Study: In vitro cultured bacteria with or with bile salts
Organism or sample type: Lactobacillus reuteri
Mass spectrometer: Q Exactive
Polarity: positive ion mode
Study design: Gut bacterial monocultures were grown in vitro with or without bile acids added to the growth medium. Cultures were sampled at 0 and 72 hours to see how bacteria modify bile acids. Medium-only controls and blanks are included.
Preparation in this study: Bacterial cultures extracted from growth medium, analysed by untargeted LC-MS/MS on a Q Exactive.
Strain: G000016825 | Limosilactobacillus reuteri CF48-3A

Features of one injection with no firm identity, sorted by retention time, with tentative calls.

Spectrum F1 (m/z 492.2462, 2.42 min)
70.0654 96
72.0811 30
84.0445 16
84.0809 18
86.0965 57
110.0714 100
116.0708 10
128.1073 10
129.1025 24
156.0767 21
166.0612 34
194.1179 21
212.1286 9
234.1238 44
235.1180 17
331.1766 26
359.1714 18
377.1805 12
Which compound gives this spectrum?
Likely formula C23H33N5O7 ([M+H]+, ion C23H34N5O7+). A better scan would help confirm this.
Possible structures for C23H33N5O7 [M+H]+ (probability): CC(C)C(NC(=O)CN)C(=O)N1CC(O)CC1C(=O)NCC(=O)NC(Cc1ccccc1)C(=O)O (in silico): 0.15; not listed: 0.85
Peaks: 70.0654 C4H8N+; 72.0811 C4H10N+; 84.0445 C4H6NO+; 84.0809 C5H10N+; 86.0965 C5H12N+; 110.0714 C5H8N3+; 116.0708 C5H10NO2+; 128.1073 C7H14NO+; 129.1025 C6H13N2O+; 156.0767 C6H10N3O2+; 166.0612 C7H8N3O2+; 194.1179 C11H16NO2+; 212.1286 C11H18NO3+; 234.1238 C12H16N3O2+; 235.1180 C10H19O6+; 331.1766 C17H23N4O3+; 359.1714 C18H23N4O4+

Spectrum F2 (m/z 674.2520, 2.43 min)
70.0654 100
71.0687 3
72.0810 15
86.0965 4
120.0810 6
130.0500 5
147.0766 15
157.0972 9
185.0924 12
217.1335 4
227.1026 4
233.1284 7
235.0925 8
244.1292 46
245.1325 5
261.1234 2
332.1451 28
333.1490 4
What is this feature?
Fragments with one fitting formula: 157.0972 C7H13N2O2+, 147.0766 C5H11N2O3+, 120.0810 C8H10N+, 72.0810 C4H10N+, 70.0654 C4H8N+. Possible markers: 70.0654 (proline immonium). Candidate ion formulas, none certain: C27H40N5O15+ 0.10. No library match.

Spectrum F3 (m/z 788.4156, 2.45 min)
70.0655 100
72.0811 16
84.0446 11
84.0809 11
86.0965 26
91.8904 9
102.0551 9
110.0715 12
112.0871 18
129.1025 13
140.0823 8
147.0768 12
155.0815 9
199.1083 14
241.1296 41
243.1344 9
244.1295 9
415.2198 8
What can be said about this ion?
Ion formula probably C33H58N9O13+.
Peaks: 70.0655 C4H8N+; 72.0811 C4H10N+; 84.0446 C4H6NO+; 84.0809 C5H10N+; 86.0965 C5H12N+; 102.0551 C4H8NO2+; 110.0715 C5H8N3+; 112.0871 C5H10N3+; 129.1025 C6H13N2O+; 140.0823 C6H10N3O+; 147.0768 C5H11N2O3+; 155.0815 C7H11N2O2+; 199.1083 C9H15N2O3+; 241.1296 C10H17N4O3+; 244.1295 C10H18N3O4+

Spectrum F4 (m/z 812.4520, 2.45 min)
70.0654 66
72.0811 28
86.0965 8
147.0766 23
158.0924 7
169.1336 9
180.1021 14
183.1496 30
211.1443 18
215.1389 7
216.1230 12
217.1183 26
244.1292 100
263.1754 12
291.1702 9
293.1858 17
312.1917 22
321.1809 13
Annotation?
Ion formula probably C36H62N9O12+.
Peaks: 70.0654 C4H8N+; 72.0811 C4H10N+; 86.0965 C5H12N+; 147.0766 C5H11N2O3+; 158.0924 C6H12N3O2+; 169.1336 C9H17N2O+; 180.1021 C10H14NO2+; 183.1496 C10H19N2O+; 211.1443 C11H19N2O2+; 215.1389 C10H19N2O3+; 216.1230 C10H18NO4+; 217.1183 C9H17N2O4+; 244.1292 C10H18N3O4+; 263.1754 C15H23N2O2+; 291.1702 C16H23N2O3+; 293.1858 C16H25N2O3+; 312.1917 C15H26N3O4+; 321.1809 C17H25N2O4+

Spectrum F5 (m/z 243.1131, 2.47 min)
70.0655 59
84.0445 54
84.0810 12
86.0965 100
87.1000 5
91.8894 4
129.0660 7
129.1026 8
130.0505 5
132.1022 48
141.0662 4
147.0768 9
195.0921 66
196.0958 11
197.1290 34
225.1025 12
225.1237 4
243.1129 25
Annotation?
Ion formula probably C14H15N2O2+.
Peaks: 70.0655 C4H8N+; 84.0445 C4H6NO+; 84.0810 C5H10N+; 129.0660 C5H9N2O2+; 141.0662 C6H9N2O2+; 195.0921 C13H11N2+; 225.1025 C14H13N2O+; 243.1129 C14H15N2O2+ precursor

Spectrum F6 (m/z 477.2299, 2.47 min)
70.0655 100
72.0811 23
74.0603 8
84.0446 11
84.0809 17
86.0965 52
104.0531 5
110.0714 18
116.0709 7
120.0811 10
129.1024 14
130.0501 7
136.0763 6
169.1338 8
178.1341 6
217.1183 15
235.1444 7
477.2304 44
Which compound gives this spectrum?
Fragments with one fitting formula: 169.1338 C9H17N2O+, 136.0763 C8H10NO+, 130.0501 C5H8NO3+, 129.1024 C6H13N2O+, 120.0811 C8H10N+, 116.0709 C5H10NO2+, 110.0714 C5H8N3+, 86.0965 C5H12N+, 84.0809 C5H10N+, 84.0446 C4H6NO+, 74.0603 C3H8NO+, 72.0811 C4H10N+, 70.0655 C4H8N+. Possible markers: 110.0714 (histidine immonium), 86.0965 (leucine or isoleucine immonium), 84.0809 (lysine or pipecolate immonium). No confident formula. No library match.

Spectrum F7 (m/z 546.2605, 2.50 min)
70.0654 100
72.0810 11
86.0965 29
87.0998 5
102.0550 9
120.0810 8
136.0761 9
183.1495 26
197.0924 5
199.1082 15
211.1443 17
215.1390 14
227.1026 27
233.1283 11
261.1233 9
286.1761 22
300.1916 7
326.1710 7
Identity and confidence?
Fragments with one fitting formula: 136.0761 C8H10NO+, 120.0810 C8H10N+, 102.0550 C4H8NO2+, 86.0965 C5H12N+, 72.0810 C4H10N+, 70.0654 C4H8N+. Possible markers: 86.0965 (leucine or isoleucine immonium), 70.0654 (proline immonium). Candidate ion formulas, none certain: C31H36N3O6+ 0.09. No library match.

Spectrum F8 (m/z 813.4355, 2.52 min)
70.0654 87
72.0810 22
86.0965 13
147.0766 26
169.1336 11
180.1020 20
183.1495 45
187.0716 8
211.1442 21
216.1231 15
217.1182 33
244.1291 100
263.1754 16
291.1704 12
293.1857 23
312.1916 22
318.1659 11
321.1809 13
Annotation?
Likely formula C36H60N8O13 ([M+H]+, ion C36H61N8O13+).
Peaks: 70.0654 C4H8N+; 72.0810 C4H10N+; 86.0965 C5H12N+; 147.0766 C5H11N2O3+; 169.1336 C9H17N2O+; 180.1020 C10H14NO2+; 183.1495 C10H19N2O+; 187.0716 C7H11N2O4+; 211.1442 C11H19N2O2+; 216.1231 C10H18NO4+; 217.1182 C9H17N2O4+; 244.1291 C10H18N3O4+; 263.1754 C15H23N2O2+; 291.1704 C16H23N2O3+; 293.1857 C16H25N2O3+; 312.1916 C15H26N3O4+; 318.1659 C13H24N3O6+; 321.1809 C17H25N2O4+
